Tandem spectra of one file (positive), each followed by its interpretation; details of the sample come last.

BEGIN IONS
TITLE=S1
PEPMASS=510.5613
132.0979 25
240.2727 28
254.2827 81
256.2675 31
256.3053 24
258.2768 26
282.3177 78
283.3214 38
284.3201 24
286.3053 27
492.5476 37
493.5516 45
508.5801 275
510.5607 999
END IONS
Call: Best ion formula, uncertain: C34H72NO+. A better scan would help confirm this. Retention 640 s.

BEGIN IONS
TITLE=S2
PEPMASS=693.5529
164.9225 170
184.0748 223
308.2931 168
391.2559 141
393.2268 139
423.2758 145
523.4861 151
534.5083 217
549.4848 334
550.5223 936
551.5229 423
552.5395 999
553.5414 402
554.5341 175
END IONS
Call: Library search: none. Formula: undetermined. Retention 464 s.

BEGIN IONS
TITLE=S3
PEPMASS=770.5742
184.0734 999
185.0768 100
625.5236 96
626.5276 105 C37H73NO4P+
627.5292 178
628.5367 121
631.5659 114 C41H75O4+
632.5627 113 C40H74NO4+
758.5714 266
759.5688 109
760.5811 135
766.5356 104
767.5747 92
768.5793 154
END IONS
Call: Best ion formula, uncertain: C43H81NO8P+. A better scan would help confirm this. Estimated probability 0.72. Retention 608 s.

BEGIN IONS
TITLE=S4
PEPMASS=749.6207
86.0969 34
120.9650 34
138.0528 37
184.0730 999
185.0753 139
204.0848 37
466.5378 35
570.5310 39
603.5439 33
604.5413 74 C35H75NO4P+
605.5485 359
606.5529 151
607.5529 49 C34H76N2O4P+
749.6274 49
END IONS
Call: Best ion formula, uncertain: C41H86N2O7P+. A better scan would help confirm this. Estimated probability 0.66. Retention 538 s.

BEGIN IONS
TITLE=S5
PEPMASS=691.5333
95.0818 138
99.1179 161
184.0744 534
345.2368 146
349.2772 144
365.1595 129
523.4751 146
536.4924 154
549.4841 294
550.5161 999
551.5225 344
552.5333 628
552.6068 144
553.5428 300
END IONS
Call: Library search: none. Formula: undetermined. Losses from the precursor: C2H8NO4P to 550.5161. Retention 455 s.

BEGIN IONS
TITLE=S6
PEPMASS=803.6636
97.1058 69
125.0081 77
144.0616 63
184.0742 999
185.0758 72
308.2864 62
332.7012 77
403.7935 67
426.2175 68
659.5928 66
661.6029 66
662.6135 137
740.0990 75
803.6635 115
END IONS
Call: Best ion formula, uncertain: C45H92N2O7P+. Retention 413 s.

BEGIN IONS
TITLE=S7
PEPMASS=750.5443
95.0859 59 C7H11+
119.0858 59 C9H11+
121.1024 76
133.1003 54
184.0738 999
185.0768 120
361.2746 265 C23H37O3+
362.2765 106
387.2923 62
605.5496 132 C39H73O4+
606.5500 130
607.5580 58
695.4625 61
748.6195 102
END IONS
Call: Best ion formula, uncertain: C43H77NO7P+. Likely class: Glycerophospholipids. Estimated probability 0.81. Retention 590 s.

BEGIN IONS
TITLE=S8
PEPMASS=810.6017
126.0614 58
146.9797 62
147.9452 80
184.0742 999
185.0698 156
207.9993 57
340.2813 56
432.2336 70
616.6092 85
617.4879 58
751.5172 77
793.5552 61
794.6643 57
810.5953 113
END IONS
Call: Likely the lipid PC 38:4 (C46H84NO8P, [M+H]+). Estimated probability 0.74. Retention 425 s.

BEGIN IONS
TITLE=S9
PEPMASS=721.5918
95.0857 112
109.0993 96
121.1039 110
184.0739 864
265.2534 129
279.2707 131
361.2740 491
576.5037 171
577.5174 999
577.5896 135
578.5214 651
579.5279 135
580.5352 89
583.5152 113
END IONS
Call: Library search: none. Formula: undetermined. Fragments with one fitting formula: 95.0857 C7H11+. Retention 589 s.

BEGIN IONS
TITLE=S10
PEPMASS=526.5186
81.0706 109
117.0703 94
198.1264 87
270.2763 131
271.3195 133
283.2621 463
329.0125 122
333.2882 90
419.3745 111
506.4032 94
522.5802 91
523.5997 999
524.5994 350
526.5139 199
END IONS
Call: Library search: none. Formula: undetermined. Fragments with one fitting formula: 117.0703 C9H9+, 81.0706 C6H9+. Retention 535 s.

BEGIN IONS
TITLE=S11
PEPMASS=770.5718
95.0887 120
184.0730 999
252.2638 122
264.2674 150
265.2670 132
574.5517 288
575.5690 145
592.5684 338 C38H74NO3+
601.5092 135
627.5317 180
629.5452 388
630.5553 152
631.5546 118
633.5881 121
END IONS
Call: Best ion formula, uncertain: C43H81NO8P+. Likely class: Glycerophospholipids. Estimated probability 0.57. Retention 645 s.

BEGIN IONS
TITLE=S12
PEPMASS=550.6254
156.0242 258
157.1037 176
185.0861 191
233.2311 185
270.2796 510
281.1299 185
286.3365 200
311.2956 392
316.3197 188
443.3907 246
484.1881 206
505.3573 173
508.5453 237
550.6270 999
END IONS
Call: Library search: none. Formula: undetermined. Retention 567 s.

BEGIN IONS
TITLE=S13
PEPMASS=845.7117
104.1051 54
184.0742 999
185.0760 119
227.2053 55
264.2739 51
265.2723 83
494.5636 49
522.5999 69 C36H76N+
560.4974 77
659.5910 70
661.6074 123
662.6216 69
684.6658 59 C46H86NO2+
845.7031 56 C48H98N2O7P+ precursor
END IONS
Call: Best ion formula, uncertain: C48H98N2O7P+. Estimated probability 0.83. Retention 556 s.

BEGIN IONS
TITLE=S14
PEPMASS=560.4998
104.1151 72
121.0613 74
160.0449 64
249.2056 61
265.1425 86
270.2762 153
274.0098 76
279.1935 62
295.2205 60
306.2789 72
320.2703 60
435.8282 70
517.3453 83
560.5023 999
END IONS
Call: Best ion formula, uncertain: C34H67NNaO3+. This ion alone may not settle the call. Retention 516 s.

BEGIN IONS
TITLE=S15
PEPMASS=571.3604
125.0946 102 C6H14NaO+
147.0833 91
149.0232 999 C8H5O3+
159.8010 97
205.0861 344 C12H13O3+
279.1588 310 C16H23O4+
291.2234 214
293.2077 222 C16H30NaO3+
295.1537 103 C16H23O5+
301.1399 506
303.1478 95
313.2104 153
323.2547 106 C18H36NaO3+
537.3931 94
END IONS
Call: Best ion formula, uncertain: C32H52NaO7+. Estimated probability 0.54. Retention 451 s.

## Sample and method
Acquired on: maXis
Run type: blank
Study: CF Sputum vs. Food
